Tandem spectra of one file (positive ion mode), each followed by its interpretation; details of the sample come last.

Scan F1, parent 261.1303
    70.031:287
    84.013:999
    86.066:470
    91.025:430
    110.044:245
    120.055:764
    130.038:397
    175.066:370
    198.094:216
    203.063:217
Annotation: Formula: undetermined. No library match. Observed at 1.2 min.

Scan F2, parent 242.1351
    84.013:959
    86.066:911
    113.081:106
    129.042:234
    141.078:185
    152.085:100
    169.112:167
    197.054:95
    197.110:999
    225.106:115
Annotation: Formula: undetermined. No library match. Observed at 1.3 min.

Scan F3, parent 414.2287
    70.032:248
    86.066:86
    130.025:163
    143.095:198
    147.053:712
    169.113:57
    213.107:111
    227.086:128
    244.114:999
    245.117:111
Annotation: Reads as magnesium adduct ion (MgC18H36N3O4S+). Observed at 1.4 min.

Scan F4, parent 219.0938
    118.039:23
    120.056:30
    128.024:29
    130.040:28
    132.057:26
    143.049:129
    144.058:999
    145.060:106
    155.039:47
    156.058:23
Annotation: Likely inorganic or metal-containing ion. This scan alone may not settle the call. Observed at 1.7 min.

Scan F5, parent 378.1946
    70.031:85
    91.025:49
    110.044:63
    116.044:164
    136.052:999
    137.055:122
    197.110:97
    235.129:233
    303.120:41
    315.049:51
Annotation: Reads as magnesium adduct ion (MgC11H31N4O7Na+). Observed at 1.9 min.

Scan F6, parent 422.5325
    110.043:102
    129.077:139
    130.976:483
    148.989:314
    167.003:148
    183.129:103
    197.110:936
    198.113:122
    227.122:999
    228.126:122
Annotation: Likely inorganic or metal-containing ion. This scan alone may not settle the call. Observed at 2.0 min.

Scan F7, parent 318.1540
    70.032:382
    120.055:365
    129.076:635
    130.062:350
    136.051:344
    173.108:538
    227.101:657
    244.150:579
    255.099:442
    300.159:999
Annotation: Formula: undetermined. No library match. Observed at 2.1 min.

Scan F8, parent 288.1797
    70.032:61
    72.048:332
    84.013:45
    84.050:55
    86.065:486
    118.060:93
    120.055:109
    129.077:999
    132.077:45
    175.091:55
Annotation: Reads as magnesium adduct ion (MgC13H28O5+). Observed at 2.4 min.

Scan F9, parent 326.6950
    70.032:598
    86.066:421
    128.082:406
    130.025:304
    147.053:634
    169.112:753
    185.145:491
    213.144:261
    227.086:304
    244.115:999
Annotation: Formula: undetermined. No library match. Observed at 2.8 min.

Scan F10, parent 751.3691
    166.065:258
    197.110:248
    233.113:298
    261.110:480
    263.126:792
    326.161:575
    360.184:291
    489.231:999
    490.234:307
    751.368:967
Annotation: Tentative composition C38H51N6O10+. The call may need more than this one scan. Observed at 3.1 min.
Candidates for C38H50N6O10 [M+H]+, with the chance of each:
- CC(C)C(NC(=O)C1CCCN1C(=O)C(N)Cc1ccc(O)cc1)C(=O)NC(CCC(=O)O)C(=O)N1CCCC1C(=O)NC(Cc1ccccc1)C(=O)O, p=42%
- none of these, p=58%
Assigned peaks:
- 751.368 C38H51N6O10+ precursor
- 489.231 C19H33N6O9+
- 326.161 C17H20N5O2+
- 263.126 C11H15N6O2+
- 261.110 C11H13N6O2+
- 233.113 C9H17N2O5+
- 166.065 C12H8N+

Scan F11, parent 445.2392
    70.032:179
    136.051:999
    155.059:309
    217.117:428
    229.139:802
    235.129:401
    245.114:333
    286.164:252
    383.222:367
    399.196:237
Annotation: Reads as magnesium adduct ion (MgC17H38N2O8Na+). Observed at 3.4 min.

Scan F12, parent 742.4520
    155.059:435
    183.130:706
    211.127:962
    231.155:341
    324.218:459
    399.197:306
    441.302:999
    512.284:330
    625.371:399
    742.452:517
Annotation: Tentative composition C38H60N7O8+. The call may need more than this one scan. Observed at 3.5 min.
Candidates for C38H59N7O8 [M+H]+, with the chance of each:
- CCC(C)C(NC(=O)C(NC(=O)C1CCCN1C(=O)C(Cc1ccccc1)NC(=O)C1CCCN1C(=O)CN)C(C)CC)C(=O)NC(C(=O)O)C(C)C, p=13%
- CCC(C)C(NC(=O)C1CCCN1C(=O)C(Cc1ccccc1)NC(=O)C1CCCN1C(=O)CN)C(=O)NC(CC(C)C)C(=O)NC(C(=O)O)C(C)C, p=7%
- none of these, p=80%
Assigned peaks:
- 742.452 C38H60N7O8+ precursor
- 625.371 C33H49N6O6+ loss of C5H11NO2
- 399.197 C27H27O3+
- 324.218 C19H26N5+
- 155.059 C10H7N2+

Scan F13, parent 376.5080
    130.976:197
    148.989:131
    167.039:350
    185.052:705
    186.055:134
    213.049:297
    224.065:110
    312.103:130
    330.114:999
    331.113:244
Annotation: Likely inorganic or metal-containing ion. This scan alone may not settle the call. Observed at 4.1 min.

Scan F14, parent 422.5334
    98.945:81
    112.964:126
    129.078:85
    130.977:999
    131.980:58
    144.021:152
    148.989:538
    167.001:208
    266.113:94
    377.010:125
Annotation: Likely inorganic or metal-containing ion. Observed at 4.1 min.

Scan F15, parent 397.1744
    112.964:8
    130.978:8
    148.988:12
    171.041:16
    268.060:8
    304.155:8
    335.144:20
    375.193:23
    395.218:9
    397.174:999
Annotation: Tentative composition C20H26N2NaO5+. This scan alone may not settle the call. Observed at 4.6 min.

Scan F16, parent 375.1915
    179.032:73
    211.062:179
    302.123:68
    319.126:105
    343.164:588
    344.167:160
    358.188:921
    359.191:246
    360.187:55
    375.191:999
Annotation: Tentative composition C20H27N2O5+. Another ion of the same compound would help confirm this. Observed at 4.6 min.

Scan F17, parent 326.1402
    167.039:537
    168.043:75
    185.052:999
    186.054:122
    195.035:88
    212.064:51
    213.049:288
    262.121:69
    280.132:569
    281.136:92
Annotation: Tentative composition C19H20NO4+. Some main peaks are unassigned, so the spectrum may be mixed. Observed at 4.6 min.

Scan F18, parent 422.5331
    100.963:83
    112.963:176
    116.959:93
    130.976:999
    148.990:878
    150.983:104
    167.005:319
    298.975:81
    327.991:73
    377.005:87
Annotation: Likely inorganic or metal-containing ion. Observed at 4.9 min.

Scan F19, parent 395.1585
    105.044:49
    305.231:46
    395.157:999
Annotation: Tentative composition C20H24N2NaO5+. This scan alone may not settle the call. Observed at 5.6 min.
Assigned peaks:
- 395.157 C20H24N2NaO5+ precursor
- 105.044 C6H5N2+

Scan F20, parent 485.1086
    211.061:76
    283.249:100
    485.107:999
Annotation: Likely siloxane background ion. This scan alone may not settle the call. Observed at 5.8 min.

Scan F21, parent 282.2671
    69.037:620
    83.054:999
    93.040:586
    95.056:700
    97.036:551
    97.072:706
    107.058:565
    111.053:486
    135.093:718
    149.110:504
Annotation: Formula: undetermined. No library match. Observed at 6.0 min.

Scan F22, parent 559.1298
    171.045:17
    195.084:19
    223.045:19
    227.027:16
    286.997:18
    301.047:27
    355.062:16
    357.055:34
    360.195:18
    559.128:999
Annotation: Tentative composition C26H25ClN6NaO3S+. This scan alone may not settle the call. Observed at 6.2 min.
Candidates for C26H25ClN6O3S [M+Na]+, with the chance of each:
- N#CCCN(C1CCCC1)S(=O)(=O)c1ccc(Nc2ncc3c(n2)-c2ccc(Cl)cc2NC(=O)C3)cc1, p=8%
- [C-]#[N+]CCN(C1CCCC1)S(=O)(=O)c1ccc(Nc2ncc3c(n2)-c2ccc(Cl)cc2NC(=O)C3)cc1, p=3%
- none of these, p=89%
Assigned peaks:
- 559.128 C26H25ClN6NaO3S+ precursor
- 360.195 C22H24N4O+•
- 195.084 C11H15OS+

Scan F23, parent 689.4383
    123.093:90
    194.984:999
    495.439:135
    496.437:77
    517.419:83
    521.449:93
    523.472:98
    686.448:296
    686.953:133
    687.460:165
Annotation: Tentative composition C34H67NaO10P+. Observed at 6.7 min.
Assigned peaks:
- 523.472 C33H63O4+ loss of CH4NaO6P
- 495.439 C29H60NaO4+ loss of C5H7O6P

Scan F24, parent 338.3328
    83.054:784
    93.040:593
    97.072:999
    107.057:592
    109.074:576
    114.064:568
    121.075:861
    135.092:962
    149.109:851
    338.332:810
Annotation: Low-mass fragments fit 135.092 C8H11N2+. Formula: undetermined. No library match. Observed at 6.8 min.

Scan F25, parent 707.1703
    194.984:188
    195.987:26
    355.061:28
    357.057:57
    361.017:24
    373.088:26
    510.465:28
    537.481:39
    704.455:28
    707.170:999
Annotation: Formula: undetermined. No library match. Observed at 6.9 min.

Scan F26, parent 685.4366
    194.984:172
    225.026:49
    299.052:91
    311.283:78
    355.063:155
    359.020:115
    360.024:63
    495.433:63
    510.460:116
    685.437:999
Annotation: Tentative composition C42H63NaO4P+. Another ion of the same compound would help confirm this. Observed at 6.9 min.

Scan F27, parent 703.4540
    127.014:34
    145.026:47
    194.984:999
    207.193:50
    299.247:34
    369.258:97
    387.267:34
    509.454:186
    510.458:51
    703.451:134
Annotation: Tentative composition C35H69NaO10P+. Observed at 7.1 min.
Assigned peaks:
- 703.451 C35H69NaO10P+ precursor
- 509.454 C30H62NaO4+ loss of C5H7O6P
- 369.258 C28H33+

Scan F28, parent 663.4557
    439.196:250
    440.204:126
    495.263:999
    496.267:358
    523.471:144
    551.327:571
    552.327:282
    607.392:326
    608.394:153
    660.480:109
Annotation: The ion is C42H64O4P+. This scan alone may not settle the call. Observed at 7.1 min.

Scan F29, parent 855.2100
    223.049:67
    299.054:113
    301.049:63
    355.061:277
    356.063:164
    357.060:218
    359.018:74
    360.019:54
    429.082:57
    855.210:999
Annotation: Tentative composition C42H40NaO18+. This scan alone may not settle the call. Observed at 7.6 min.
Assigned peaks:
- 855.210 C42H40NaO18+ precursor
- 429.082 C21H17O10+
- 357.060 C18H13O8+

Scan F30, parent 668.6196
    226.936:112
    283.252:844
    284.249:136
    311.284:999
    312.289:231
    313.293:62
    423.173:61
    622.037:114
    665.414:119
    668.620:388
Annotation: Tentative composition C41H82NO5+. The call may need more than this one scan. Observed at 8.1 min.

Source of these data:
Source: Staphylococcus sp.
Mass spectrometer: impact HD
Study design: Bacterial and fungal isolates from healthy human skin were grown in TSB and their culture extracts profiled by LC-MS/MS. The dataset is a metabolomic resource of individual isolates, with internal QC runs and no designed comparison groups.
Sample: material: culture extract of skin isolate; extract: SPE HLB, 100% MeOH elution; medium: TSB; setting: human skin isolate
Study: Human Skin Microbiome Isolates
